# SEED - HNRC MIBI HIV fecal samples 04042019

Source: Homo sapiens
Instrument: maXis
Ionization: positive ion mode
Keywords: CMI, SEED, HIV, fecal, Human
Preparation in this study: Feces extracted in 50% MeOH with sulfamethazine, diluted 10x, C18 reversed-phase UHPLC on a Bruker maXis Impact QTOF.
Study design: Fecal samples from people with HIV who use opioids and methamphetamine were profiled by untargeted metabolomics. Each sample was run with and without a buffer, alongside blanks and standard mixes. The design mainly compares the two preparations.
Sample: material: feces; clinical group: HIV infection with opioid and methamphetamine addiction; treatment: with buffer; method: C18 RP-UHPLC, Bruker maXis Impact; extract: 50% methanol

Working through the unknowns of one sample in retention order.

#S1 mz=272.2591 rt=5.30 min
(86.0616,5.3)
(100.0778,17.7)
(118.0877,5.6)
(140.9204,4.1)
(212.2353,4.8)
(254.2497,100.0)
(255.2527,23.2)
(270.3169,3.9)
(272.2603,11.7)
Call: Best ion formula, uncertain: C16H34NO2+. This scan alone may not settle the call. Confidence 0.86.
Assigned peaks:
  254.2497 = C16H32NO+ loss of H2O
  272.2603 = precursor

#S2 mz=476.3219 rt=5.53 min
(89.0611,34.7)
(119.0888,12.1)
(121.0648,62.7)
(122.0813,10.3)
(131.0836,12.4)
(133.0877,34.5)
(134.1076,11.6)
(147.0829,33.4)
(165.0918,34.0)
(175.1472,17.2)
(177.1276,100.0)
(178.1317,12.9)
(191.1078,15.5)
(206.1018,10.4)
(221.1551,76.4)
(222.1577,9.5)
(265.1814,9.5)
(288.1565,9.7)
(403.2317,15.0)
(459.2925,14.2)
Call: Likely formula C24H42O8 ([M+NH4]+, ion C24H46NO8+). This scan alone may not settle the call. Confidence 0.90.
Ranked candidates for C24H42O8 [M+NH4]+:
  CC(C)(C)c1ccc(OCCOCCOCCOCCOCCOCCOCCO)cc1 (in silico): 0.15
  something else: 0.85
Assigned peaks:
  121.0648 = C8H9O+
  165.0918 = C10H13O2+
  177.1276 = C12H17O+
  191.1078 = C12H15O2+
  221.1551 = C14H21O2+

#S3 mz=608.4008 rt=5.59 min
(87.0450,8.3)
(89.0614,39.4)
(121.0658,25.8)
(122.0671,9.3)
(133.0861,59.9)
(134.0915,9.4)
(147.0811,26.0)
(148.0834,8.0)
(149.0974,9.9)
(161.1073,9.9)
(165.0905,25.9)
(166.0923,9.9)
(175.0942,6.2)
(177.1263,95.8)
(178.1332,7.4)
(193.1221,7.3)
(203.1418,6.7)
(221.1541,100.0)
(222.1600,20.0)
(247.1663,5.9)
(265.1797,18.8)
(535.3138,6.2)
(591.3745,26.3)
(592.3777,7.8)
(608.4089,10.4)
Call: Losses from the precursor: NH3 to 591.3745. Low-mass fragments fit 161.1073 C10H13N2+, 149.0974 C10H13O+, 121.0658 C8H9O+, 87.0450 C4H7O2+. Formula candidates: C31H54N5O7+ 0.29.

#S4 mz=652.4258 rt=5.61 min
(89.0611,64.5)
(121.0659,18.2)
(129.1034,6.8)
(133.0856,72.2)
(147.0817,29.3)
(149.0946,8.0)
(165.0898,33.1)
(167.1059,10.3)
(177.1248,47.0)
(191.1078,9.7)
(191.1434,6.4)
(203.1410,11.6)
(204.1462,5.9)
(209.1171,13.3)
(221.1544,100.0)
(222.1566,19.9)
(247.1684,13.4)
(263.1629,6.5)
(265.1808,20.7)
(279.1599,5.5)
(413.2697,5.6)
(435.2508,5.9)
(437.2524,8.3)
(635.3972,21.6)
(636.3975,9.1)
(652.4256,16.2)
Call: Likely formula C32H58O12 ([M+NH4]+, ion C32H62NO12+). This scan alone may not settle the call. Confidence 0.73.
Ranked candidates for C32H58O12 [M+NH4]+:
  CC(C)(C)c1ccc(OCCOCCOCCOCCOCCOCCOCCOCCOCCOCCOCCO)cc1 (in silico): 0.14
  something else: 0.86
Assigned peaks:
  121.0659 = C8H9O+
  133.0856 = C6H13O3+
  147.0817 = C10H11O+
  191.1078 = C12H15O2+
  191.1434 = C13H19O+
  209.1171 = C12H17O3+
  221.1544 = C14H21O2+
  265.1808 = C16H25O3+
  279.1599 = C16H23O4+
  636.3975 = C31H58NO12+ loss of CH4
  652.4256 = precursor

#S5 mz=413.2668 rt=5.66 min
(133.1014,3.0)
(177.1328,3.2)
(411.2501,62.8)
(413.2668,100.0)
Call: Best ion formula, uncertain: C24H38NaO4+.

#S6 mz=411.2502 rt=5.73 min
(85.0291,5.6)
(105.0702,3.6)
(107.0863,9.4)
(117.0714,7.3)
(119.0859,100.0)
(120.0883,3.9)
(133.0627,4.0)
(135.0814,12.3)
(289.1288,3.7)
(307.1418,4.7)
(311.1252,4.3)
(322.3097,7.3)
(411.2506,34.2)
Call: Tentatively 3,12-Diketocholanic acid, CC(CCC(=O)O)C1CCC2C3CCC4CC(=O)CCC4(C)C3CC(=O)C12C (C24H36O4, [M+Na]+). This scan alone may not settle the call. Confidence 0.50.
Ranked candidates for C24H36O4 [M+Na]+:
  3,12-Diketocholanic acid, CC(CCC(=O)O)C1CCC2C3CCC4CC(=O)CCC4(C)C3CC(=O)C12C: 0.50
  3,7-Diketocholanic acid, CC(CCC(=O)O)C1CCC2C3C(=O)CC4CC(=O)CCC4(C)C3CCC12C: 0.09
  3,6-Diketocholanic acid, CC(CCC(=O)O)C1CCC2C3CC(=O)C4CC(=O)CCC4(C)C3CCC12C: 0.07
  something else: 0.34
Assigned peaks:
  85.0291 = C4H5O2+
  107.0863 = C8H11+
  119.0859 = C9H11+
  135.0814 = C9H11O+
  311.1252 = C17H20NaO4+ loss of C7H16
  411.2506 = precursor

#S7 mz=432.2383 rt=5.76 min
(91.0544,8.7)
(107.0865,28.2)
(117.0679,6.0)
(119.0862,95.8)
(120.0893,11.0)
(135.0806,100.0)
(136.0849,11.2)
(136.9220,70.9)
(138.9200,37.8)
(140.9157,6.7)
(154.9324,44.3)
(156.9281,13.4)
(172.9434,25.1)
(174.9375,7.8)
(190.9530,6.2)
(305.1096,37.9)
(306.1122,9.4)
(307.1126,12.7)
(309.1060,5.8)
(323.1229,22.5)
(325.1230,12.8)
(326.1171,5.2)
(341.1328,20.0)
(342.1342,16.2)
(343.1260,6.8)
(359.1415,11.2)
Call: Tentatively Dimethyldibenzylidene sorbitol, Cc1ccc(C2OC3COC(c4ccc(C)c(C)c4)OC3C(C(O)CO)O2)cc1C or a related isomer (C24H30O6, [M+NH4]+). Much of the strong signal is not assigned to this ion.

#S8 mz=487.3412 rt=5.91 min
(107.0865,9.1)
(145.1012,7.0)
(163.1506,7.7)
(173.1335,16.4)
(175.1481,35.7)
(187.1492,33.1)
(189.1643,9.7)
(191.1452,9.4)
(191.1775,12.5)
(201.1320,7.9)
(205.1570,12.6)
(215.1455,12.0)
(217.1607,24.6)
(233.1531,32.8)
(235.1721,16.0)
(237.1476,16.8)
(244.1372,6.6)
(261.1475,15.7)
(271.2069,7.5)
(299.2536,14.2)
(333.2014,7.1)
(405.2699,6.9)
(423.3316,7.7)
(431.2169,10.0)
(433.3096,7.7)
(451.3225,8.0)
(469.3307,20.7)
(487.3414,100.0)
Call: Best ion formula, uncertain: C30H47O5+. This scan alone may not settle the call.

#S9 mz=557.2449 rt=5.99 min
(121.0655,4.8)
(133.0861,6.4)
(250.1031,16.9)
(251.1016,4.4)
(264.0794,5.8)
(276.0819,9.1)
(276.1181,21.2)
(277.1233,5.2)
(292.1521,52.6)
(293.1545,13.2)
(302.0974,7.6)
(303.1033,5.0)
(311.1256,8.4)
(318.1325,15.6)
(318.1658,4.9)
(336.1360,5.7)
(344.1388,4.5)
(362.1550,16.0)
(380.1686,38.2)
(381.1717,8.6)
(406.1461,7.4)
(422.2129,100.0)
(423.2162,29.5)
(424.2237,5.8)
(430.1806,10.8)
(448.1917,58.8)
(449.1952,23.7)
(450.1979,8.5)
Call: Tentatively O-Hydroxyatorvastatin lactone, CC(C)c1c(C(=O)Nc2ccccc2O)c(-c2ccccc2)c(-c2ccc(F)cc2)n1CCC1CC(O)CC(=O)O1 or a related isomer (C33H33FN2O5, [M+H]+). Likely class: Pyrroles. Confidence 0.50.
Ranked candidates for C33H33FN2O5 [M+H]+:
  O-Hydroxyatorvastatin lactone, CC(C)c1c(C(=O)Nc2ccccc2O)c(-c2ccccc2)c(-c2ccc(F)cc2)n1CCC1CC(O)CC(=O)O1: 0.14
  P-Hydroxyatorvastatin lactone, CC(C)c1c(C(=O)Nc2ccc(O)cc2)c(-c2ccccc2)c(-c2ccc(F)cc2)n1CCC1CC(O)CC(=O)O1: 0.09
  something else: 0.77
Assigned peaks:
  250.1031 = C17H13FN+
  276.1181 = C19H15FN+
  292.1521 = C20H19FN+
  311.1256 = C23H16F+
  318.1658 = C22H21FN+
  380.1686 = C23H23FNO3+ loss of C10H11NO2

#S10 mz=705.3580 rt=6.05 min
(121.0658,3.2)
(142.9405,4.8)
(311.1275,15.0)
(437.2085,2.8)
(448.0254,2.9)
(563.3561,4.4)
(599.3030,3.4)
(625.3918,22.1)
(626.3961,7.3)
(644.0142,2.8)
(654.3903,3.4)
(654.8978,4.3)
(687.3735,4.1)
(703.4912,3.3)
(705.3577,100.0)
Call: Losses from the precursor: HPO3 to 625.3918. Low-mass fragments fit 121.0658 C8H9O+.

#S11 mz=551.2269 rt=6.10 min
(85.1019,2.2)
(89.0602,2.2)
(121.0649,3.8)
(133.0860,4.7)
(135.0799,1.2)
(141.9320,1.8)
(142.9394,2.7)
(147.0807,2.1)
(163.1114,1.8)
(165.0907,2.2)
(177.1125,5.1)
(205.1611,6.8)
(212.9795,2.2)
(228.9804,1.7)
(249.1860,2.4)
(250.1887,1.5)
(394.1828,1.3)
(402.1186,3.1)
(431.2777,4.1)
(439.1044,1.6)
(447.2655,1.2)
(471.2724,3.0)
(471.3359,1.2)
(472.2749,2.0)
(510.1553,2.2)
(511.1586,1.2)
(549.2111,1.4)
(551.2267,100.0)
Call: Losses from the precursor: SO3 to 471.2724. Low-mass fragments fit 89.0602 C4H9O2+, 85.1019 C6H13+. Possible markers: 89.0602 (polyethylene glycol unit).

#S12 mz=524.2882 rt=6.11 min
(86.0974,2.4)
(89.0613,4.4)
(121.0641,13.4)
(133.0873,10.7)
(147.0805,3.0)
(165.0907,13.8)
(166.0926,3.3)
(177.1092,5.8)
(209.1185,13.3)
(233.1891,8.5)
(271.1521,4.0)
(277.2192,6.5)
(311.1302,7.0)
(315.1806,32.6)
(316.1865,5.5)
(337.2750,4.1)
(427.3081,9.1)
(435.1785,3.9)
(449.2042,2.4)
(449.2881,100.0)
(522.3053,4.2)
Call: Likely formula C24H42O9S ([M+NH4]+, ion C24H46NO9S+). Much of the strong signal is not assigned to this ion.

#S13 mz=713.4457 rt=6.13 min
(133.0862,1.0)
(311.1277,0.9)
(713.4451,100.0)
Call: Likely formula C36H66O12 ([M+Na]+, ion C36H66NaO12+). Another ion of the same compound would help confirm this. Confidence 0.91.
Assigned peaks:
  133.0862 = C6H13O3+
  713.4451 = precursor

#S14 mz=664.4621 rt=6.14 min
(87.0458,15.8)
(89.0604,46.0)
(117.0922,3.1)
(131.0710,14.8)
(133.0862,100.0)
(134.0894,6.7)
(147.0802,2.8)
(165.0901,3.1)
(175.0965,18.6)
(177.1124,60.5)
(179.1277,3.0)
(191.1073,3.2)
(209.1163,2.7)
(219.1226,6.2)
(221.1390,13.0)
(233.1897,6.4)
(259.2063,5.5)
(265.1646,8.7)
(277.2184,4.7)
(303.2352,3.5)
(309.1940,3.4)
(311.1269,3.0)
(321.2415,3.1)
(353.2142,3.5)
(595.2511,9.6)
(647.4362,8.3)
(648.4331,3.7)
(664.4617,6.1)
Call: Best ion formula, uncertain: C34H66NO11+. Confidence 0.69.
Ranked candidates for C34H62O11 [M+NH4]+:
  Oxtoxynol-10, CC(C)(C)CC(C)(C)c1ccc(OCCOCCOCCOCCOCCOCCOCCOCCOCCOCCO)cc1: 0.35
  CCCCCCCCc1ccc(OCCOCCOCCOCCOCCOCCOCCOCCOCCOCCO)cc1: 0.08
  CCCCCCCCc1ccccc1OCCOCCOCCOCCOCCOCCOCCOCCOCCOCCO: 0.06
  CC(C)(C)c1ccc(OCCOCCOCCOCCOCCOCCOCCOCCOCCOCCO)c(C(C)(C)C)c1: 0.06
  CCCCCC(C)(C)c1ccc(OCCOCCOCCOCCOCCOCCOCCOCCOCCOCCO)cc1: 0.05
  something else: 0.40
Assigned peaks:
  89.0604 = C4H9O2+
  131.0710 = C6H11O3+
  133.0862 = C6H13O3+
  175.0965 = C8H15O4+
  177.1124 = C8H17O4+
  219.1226 = C10H19O5+
  221.1390 = C10H21O5+
  233.1897 = C16H25O+
  259.2063 = C18H27O+
  265.1646 = C12H25O6+
  277.2184 = C18H29O2+
  647.4362 = C34H63O11+ loss of NH3
  664.4617 = precursor

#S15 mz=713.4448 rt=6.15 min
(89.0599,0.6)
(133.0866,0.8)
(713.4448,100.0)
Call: Likely formula C36H66O12 ([M+Na]+, ion C36H66NaO12+). Another ion of the same compound would help confirm this. Confidence 0.91.
Assigned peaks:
  89.0599 = C4H9O2+
  133.0866 = C6H13O3+
  713.4448 = precursor

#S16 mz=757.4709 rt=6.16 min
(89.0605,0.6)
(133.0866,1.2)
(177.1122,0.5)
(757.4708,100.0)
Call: Likely formula C38H70O13 ([M+Na]+, ion C38H70NaO13+). Another ion of the same compound would help confirm this. Confidence 0.84.
Assigned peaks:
  89.0605 = C4H9O2+
  133.0866 = C6H13O3+
  177.1122 = C8H17O4+
  757.4708 = precursor

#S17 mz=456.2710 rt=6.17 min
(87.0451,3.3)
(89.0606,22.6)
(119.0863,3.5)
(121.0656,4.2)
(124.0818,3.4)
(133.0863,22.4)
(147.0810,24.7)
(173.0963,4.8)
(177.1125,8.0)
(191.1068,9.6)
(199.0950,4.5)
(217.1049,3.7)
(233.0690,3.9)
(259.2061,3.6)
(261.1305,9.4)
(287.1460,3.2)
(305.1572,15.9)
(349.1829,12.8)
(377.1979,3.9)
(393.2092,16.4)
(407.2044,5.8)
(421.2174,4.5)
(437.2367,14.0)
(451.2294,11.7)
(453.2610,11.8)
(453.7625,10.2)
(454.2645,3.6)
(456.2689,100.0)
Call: Low-mass fragments fit 121.0656 C8H9O+, 119.0863 C9H11+, 89.0606 C4H9O2+, 87.0451 C4H7O2+. Possible markers: 89.0606 (polyethylene glycol unit).

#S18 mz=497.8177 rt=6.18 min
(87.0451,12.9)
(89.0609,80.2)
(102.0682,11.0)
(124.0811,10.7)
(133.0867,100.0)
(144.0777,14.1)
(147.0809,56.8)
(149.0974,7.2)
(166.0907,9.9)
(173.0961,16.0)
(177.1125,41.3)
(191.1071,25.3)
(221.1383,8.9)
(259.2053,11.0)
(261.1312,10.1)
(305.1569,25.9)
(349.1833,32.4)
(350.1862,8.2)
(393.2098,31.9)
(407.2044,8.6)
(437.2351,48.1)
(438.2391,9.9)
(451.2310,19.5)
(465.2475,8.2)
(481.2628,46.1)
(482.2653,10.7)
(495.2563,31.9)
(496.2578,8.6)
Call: Low-mass fragments fit 149.0974 C10H13O+, 133.0867 C6H13O3+, 87.0451 C4H7O2+. Possible markers: 133.0867 (polyethylene glycol unit).

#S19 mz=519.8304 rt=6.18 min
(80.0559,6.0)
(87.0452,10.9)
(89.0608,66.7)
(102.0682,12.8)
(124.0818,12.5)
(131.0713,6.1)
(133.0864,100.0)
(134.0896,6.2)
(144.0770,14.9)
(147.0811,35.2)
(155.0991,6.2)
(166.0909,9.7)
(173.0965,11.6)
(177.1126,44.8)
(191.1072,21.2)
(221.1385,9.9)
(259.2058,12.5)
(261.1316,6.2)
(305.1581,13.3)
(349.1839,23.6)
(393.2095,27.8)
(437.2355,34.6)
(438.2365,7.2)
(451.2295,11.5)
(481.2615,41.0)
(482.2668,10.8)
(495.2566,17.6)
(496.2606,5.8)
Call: Low-mass fragments fit 144.0770 C5H10N3O2+, 133.0864 C6H13O3+, 131.0713 C6H11O3+, 89.0608 C4H9O2+, 87.0452 C4H7O2+. Possible markers: 133.0864 (polyethylene glycol unit), 89.0608 (polyethylene glycol unit).
